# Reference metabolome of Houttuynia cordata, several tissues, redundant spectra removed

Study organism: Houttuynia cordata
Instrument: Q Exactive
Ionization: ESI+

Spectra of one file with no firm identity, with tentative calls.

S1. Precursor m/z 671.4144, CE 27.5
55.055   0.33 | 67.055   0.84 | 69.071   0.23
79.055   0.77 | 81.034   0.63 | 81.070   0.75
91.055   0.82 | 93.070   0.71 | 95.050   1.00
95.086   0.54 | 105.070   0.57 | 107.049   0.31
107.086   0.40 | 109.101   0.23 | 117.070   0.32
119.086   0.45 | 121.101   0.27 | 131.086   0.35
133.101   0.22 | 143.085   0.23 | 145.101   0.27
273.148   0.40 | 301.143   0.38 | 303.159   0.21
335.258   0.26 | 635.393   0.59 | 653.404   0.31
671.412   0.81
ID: Ranked ion formulas (unconfirmed): C39H59O9+ (score 0.72, explains 96%); C32H64O12P+ (score 0.24, explains 96%). Top candidate: [M+H]+ of C39H58O9. Assuming C39H59O9+: main product ions: 653.404 C39H57O8+, 635.393 C39H55O7+, 335.258 C21H35O3+, 303.159 C18H23O4+, 301.143 C18H21O4+, 273.148 C17H21O3+, 145.101 C11H13+, 143.085 C11H11+, 133.101 C10H13+, 131.086 C10H11+, 121.101 C9H13+, 119.086 C9H11+, 117.070 C9H9+, 109.101 C8H13+, 107.086 C8H11+, 107.049 C7H7O+, 105.070 C8H9+, 95.086 C7H11+, 95.050 C6H7O+, 93.070 C7H9+, 91.055 C7H7+, 81.070 C6H9+, 81.034 C5H5O+, 79.055 C6H7+, 69.071 C5H9+, 67.055 C5H7+, 55.055 C4H7+. Precursor loses H2O to 653.404, 2 H2O to 635.393.

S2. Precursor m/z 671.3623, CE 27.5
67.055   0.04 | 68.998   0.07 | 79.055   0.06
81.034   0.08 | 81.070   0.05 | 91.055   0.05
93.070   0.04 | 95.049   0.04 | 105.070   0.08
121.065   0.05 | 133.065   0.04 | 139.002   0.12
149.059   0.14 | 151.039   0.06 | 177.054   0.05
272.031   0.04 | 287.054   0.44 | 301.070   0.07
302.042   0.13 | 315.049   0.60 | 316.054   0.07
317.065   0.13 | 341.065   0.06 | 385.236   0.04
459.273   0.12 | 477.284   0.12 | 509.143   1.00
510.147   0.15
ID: By mass alone: 121.065 C8H9O+, 105.070 C8H9+, 81.034 C5H5O+, 79.055 C6H7+.

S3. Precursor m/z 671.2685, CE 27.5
55.055   0.02 | 67.055   0.04 | 81.070   0.04
93.070   0.02 | 95.086   0.03 | 153.018   0.05 = C7H5O4+
277.050   0.02 | 293.043   0.03 | 295.059   0.03
306.052   0.16 = C18H10O5+• | 307.058   0.02 | 322.047   0.03
323.055   0.05 = C18H11O6+ | 337.033   0.03 | 350.041   0.02
351.049   0.09 = C19H11O7+ | 353.065   0.09 = C19H13O7+ | 447.216   0.09 = C28H31O5+
463.212   0.05 = C28H31O6+ | 491.206   1.00 = C29H31O7+ (loss of C6H12O6) | 492.209   0.09
509.216   0.14 = C29H33O8+ (loss of C6H10O5)
ID: Ion formula probably C35H43O13+. Estimated probability 0.59.

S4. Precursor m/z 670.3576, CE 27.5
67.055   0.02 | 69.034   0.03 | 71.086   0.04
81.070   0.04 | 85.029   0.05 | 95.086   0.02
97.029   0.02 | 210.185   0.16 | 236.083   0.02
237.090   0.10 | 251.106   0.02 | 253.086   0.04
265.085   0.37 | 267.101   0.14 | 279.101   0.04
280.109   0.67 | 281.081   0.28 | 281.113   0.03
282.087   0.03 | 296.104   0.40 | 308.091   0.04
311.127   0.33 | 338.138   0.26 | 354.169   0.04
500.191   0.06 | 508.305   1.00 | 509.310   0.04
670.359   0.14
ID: Ranked ion formulas (unconfirmed): C37H52NO10+ (score 0.53, explains 95%). Assuming C37H52NO10+: peaks explained: 508.305 C31H42NO5+, 500.191 C26H30NO9+, 338.138 C20H20NO4+, 311.127 C19H19O4+, 281.081 C17H13O4+, 267.101 C17H15O3+, 265.085 C17H13O3+, 237.090 C16H13O2+, 210.185 C13H24NO+, 85.029 C4H5O2+. Precursor loses C6H10O5 to 508.305.

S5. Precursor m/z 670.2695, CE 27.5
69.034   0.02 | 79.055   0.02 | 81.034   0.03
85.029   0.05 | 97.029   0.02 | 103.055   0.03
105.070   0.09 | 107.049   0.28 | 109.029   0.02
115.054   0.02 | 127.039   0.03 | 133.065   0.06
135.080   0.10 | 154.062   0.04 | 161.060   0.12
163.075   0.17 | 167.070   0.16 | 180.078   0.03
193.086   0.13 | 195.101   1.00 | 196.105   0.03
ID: Ranked ion formulas (unconfirmed): C31H44NO15+ (score 0.82, explains 97%). Top candidate: [M+NH4]+ of C31H40O15. Assuming C31H44NO15+: assigned ions: 195.101 C11H15O3+, 193.086 C11H13O3+, 167.070 C9H11O3+, 163.075 C10H11O2+, 161.060 C10H9O2+, 135.080 C9H11O+, 133.065 C9H9O+, 107.049 C7H7O+, 105.070 C8H9+, 85.029 C4H5O2+.

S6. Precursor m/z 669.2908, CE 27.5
391.193   0.02 = C26H23N4+ | 393.208   0.01 | 405.163   0.02
405.211   0.01 | 406.171   0.01 | 407.226   0.05
419.182   0.04 = C21H27N2O7+ | 420.189   0.02 | 421.201   0.05 = C26H29O5+
433.158   0.01 | 433.208   0.04 = C21H29N4O6+ | 434.211   0.05 = C30H28NO2+
435.218   0.10 | 447.181   0.02 | 449.195   0.06 = C27H29O6+
461.197   0.02 | 462.202   0.04 = C26H28N3O5+ | 463.211   0.06
475.218   0.02 | 489.229   0.01 = C31H29N4O2+ (loss of C6H12O6) | 521.257   0.11
522.219   0.01 = C35H28N3O2+ (loss of C2H13NO6) | 549.249   0.26 | 550.255   0.02
581.276   0.05 = C34H37N4O5+ (loss of C3H4O3) | 609.270   0.17 = C35H37N4O6+ (loss of C2H4O2) | 610.272   0.02
669.291   1.00 = precursor
ID: Ion formula probably C37H41N4O8+. Estimated probability 0.70.

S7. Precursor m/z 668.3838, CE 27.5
55.055   0.07 = C4H7+ | 57.034   0.14 = C3H5O+ | 67.055   0.62 = C5H7+
71.050   0.04 = C4H7O+ | 79.055   0.08 = C6H7+ | 81.034   0.52 = C5H5O+
81.070   0.12 = C6H9+ | 83.086   0.15 = C6H11+ | 91.054   0.13 = C7H7+
93.070   0.07 = C7H9+ | 95.050   0.17 = C6H7O+ | 95.086   0.07 = C7H11+
105.070   0.07 = C8H9+ | 107.049   0.05 = C7H7O+ | 109.101   0.60 = C8H13+
111.081   0.07 = C7H11O+ | 119.086   0.11 = C9H11+ | 129.070   0.06 = C10H9+
131.086   0.06 = C10H11+ | 147.117   0.05 = C11H15+ | 157.101   0.06 = C12H13+
173.117   0.21 = C9H17O3+ | 175.112   0.07 = C12H15O+ | 193.122   0.19 = C12H17O2+
229.143   0.90 = C12H21O4+ | 267.159   0.77 = C15H23O4+ | 403.247   0.09
421.258   1.00
ID: Likely formula C31H54O14 ([M+NH4]+, ion C31H58NO14+). Estimated probability 0.76.

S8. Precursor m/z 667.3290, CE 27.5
55.055   0.01 = C4H7+ | 57.034   0.02 = C3H5O+ | 61.029   0.04 = C2H5O2+
67.055   0.04 = C5H7+ | 69.034   0.02 = C4H5O+ | 73.029   0.03 = C3H5O2+
79.055   0.04 = C6H7+ | 81.034   0.05 = C5H5O+ | 81.070   0.03 = C6H9+
83.050   0.01 = C5H7O+ | 85.029   0.05 = C4H5O2+ | 91.040   0.02 = C3H7O3+
91.054   0.03 = C7H7+ | 93.070   0.04 = C7H9+ | 95.049   0.02 = C6H7O+
95.086   0.01 = C7H11+ | 97.029   0.03 = C5H5O2+ | 101.024   0.01 = C4H5O3+
105.070   0.02 = C8H9+ | 107.086   0.02 = C8H11+ | 119.086   0.02 = C9H11+
127.039   0.01 = C6H7O3+ | 133.101   0.01 = C10H13+ | 135.117   0.03 = C10H15+
243.084   0.02 = C9H16NaO6+ | 439.194   0.08 = C20H32NaO9+ | 469.205   0.08 = C21H34NaO10+ (loss of C11H18O3)
667.329   1.00 = precursor
ID: Likely formula C32H52O13 ([M+Na]+, ion C32H52NaO13+). Estimated probability 0.80.

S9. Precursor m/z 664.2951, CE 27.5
69.071   0.16 = C5H9+ | 79.055   0.05 = C6H7+ | 91.055   0.15 = C7H7+
97.065   0.29 = C6H9O+ | 119.049   0.09 = C8H7O+ | 120.081   0.04 = C8H10N+
137.060   1.00 = C8H9O2+ | 163.039   0.02 | 233.117   0.80 = C14H17O3+
250.144   0.69 = C14H20NO3+
ID: Ion formula probably C33H46NO13+. Estimated probability 0.58.

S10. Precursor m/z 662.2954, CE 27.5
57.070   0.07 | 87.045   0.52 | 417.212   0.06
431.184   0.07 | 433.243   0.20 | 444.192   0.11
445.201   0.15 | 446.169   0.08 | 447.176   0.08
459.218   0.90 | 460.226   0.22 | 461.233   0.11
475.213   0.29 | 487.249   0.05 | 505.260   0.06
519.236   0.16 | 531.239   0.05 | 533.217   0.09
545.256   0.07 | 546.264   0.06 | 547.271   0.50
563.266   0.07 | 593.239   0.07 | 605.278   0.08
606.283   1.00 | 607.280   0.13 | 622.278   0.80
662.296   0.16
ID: Precursor loses C8H13NO5 to 459.218. By mass alone: 87.045 C4H7O2+, 57.070 C4H9+.

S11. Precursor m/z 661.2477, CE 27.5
57.071   0.04 | 61.029   0.04 | 68.998   0.03
69.071   0.03 | 71.086   0.04 | 81.070   0.04
85.029   0.03 | 111.008   0.03 | 153.018   0.54 = C7H5O4+
189.054   0.10 = C11H9O3+ | 215.034   0.03 | 243.029   0.03
253.049   0.06 = C15H9O4+ | 257.044   0.04 | 281.044   0.06 = C16H9O5+
285.039   0.04 | 298.046   0.05 | 299.054   0.07 = C16H11O6+
311.054   0.22 = C17H11O6+ | 323.054   0.05 = C18H11O6+ | 327.049   0.70 = C17H11O7+
339.049   0.03 | 365.065   0.03 | 435.179   0.03
453.190   0.14 = C26H29O7+ | 463.175   0.09 = C27H27O7+ (loss of C6H14O7) | 481.185   1.00 = C27H29O8+ (loss of C6H12O6)
482.189   0.03
ID: Likely formula C33H40O14 ([M+H]+, ion C33H41O14+). Estimated probability 0.82.

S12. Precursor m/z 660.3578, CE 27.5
55.055   0.10 = C4H7+ | 57.034   0.13 = C3H5O+ | 67.055   0.22 = C5H7+
69.071   0.07 = C5H9+ | 79.055   0.24 = C6H7+ | 81.034   0.07 = C5H5O+
81.070   0.16 = C6H9+ | 83.050   0.08 = C5H7O+ | 83.086   0.06 = C6H11+
91.055   0.11 = C7H7+ | 93.070   0.33 = C7H9+ | 95.049   0.05 = C6H7O+
95.086   0.06 = C7H11+ | 97.065   0.08 = C6H9O+ | 97.102   0.07 = C7H13+
107.049   0.05 = C7H7O+ | 107.086   0.21 = C8H11+ | 117.070   0.06 = C9H9+
119.086   0.06 = C9H11+ | 121.101   0.08 = C9H13+ | 135.117   0.33 = C10H15+
145.101   0.12 = C11H13+ | 163.112   0.16 = C11H15O+ | 181.122   0.07 = C11H17O2+
255.159   0.55 = C14H23O4+ | 283.154   0.38 = C15H23O5+ | 463.268   1.00 = C26H39O7+ (loss of C6H15NO6)
464.272   0.05
ID: Likely formula C32H50O13 ([M+NH4]+, ion C32H54NO13+). Estimated probability 0.81.

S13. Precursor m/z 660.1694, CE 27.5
70.029   0.25 = C3H4NO+ | 74.024   0.04 | 76.040   0.09 = C2H6NO2+
84.045   0.07 = C4H6NO+ | 99.056   0.07 = C4H7N2O+ | 116.034   0.04
130.050   0.06 = C5H8NO3+ | 145.061   1.00 = C5H9N2O3+ | 149.005   0.05 = C8H5OS+
153.066   0.07 = C7H9N2O2+ | 179.016   0.08 = C9H7O2S+ | 194.027   0.06 = C9H8NO2S+
195.011   0.16 = C9H7O3S+ | 199.071   0.09 = C8H11N2O4+ | 207.011   0.06 = C10H7O3S+
211.071   0.12 = C9H11N2O4+ | 219.011   0.04 | 236.037   0.07
264.032   0.23 | 274.103   0.09 = C10H16N3O6+ | 339.064   0.04
393.074   0.15 = C17H17N2O7S+ | 468.106   0.08 = C19H22N3O9S+ (loss of C7H12O6) | 513.117   0.03
531.126   0.03 | 585.138   0.05 = C24H29N2O13S+ (loss of C2H5NO2) | 642.158   0.04
660.169   0.11 = precursor
ID: Likely formula C26H33N3O15S ([M+H]+, ion C26H34N3O15S+). Estimated probability 0.86.

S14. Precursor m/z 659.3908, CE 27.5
55.019   0.21 = C3H3O+ | 55.055   0.52 = C4H7+ | 57.034   0.19 = C3H5O+
57.071   0.22 = C4H9+ | 67.055   0.66 = C5H7+ | 69.071   0.66 = C5H9+
79.055   0.45 = C6H7+ | 81.070   0.90 = C6H9+ | 83.086   0.51 = C6H11+
91.055   0.30 = C7H7+ | 93.070   0.58 = C7H9+ | 95.086   0.35 = C7H11+
97.101   0.27 = C7H13+ | 98.984   1.00 = H4O4P+ | 105.070   0.20 = C8H9+
107.086   0.28 = C8H11+ | 121.101   0.21 = C9H13+ | 149.132   0.28 = C11H17+
155.010   0.73 = C3H8O5P+ | 159.117   0.23 = C12H15+ | 177.127   0.35 = C12H17O+
251.164   0.58 = C15H23O3+ | 269.174   0.38 | 311.257   0.54 = C19H35O3+
349.141   0.26 = C15H26O7P+ | 405.167   0.20 = C18H30O8P+ | 505.388   0.45 = C31H53O5+ (loss of C3H7O5P)
659.389   0.20 = precursor
ID: Ion formula probably C34H60O10P+. Estimated probability 0.56.

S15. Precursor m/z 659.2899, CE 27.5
69.034   0.07 = C4H5O+ | 79.055   0.04 = C6H7+ | 81.034   0.07 = C5H5O+
81.070   0.05 = C6H9+ | 85.029   0.12 = C4H5O2+ | 91.055   0.05 = C7H7+
97.029   0.06 = C5H5O2+ | 99.044   0.12 = C5H7O2+ | 103.039   0.07 = C4H7O3+
105.070   0.06 = C8H9+ | 107.086   0.18 = C8H11+ | 109.029   0.14 = C6H5O2+
109.065   0.04 | 109.101   0.05 = C8H13+ | 121.101   0.10 = C9H13+
127.039   0.34 = C6H7O3+ | 133.101   1.00 = C10H13+ | 135.080   0.09 = C9H11O+
137.096   0.53 = C9H13O+ | 145.049   0.09 = C6H9O4+ | 149.132   0.10 = C11H17+
173.132   0.05 = C13H17+ | 187.060   0.04 = C8H11O5+ | 191.143   0.57 = C13H19O+
209.153   0.10 = C13H21O2+ | 271.081   0.07 = C12H15O7+ | 289.091   0.04 = C12H17O8+
415.123   0.04
ID: Likely formula C31H46O15 ([M+H]+, ion C31H47O15+). Estimated probability 0.84.
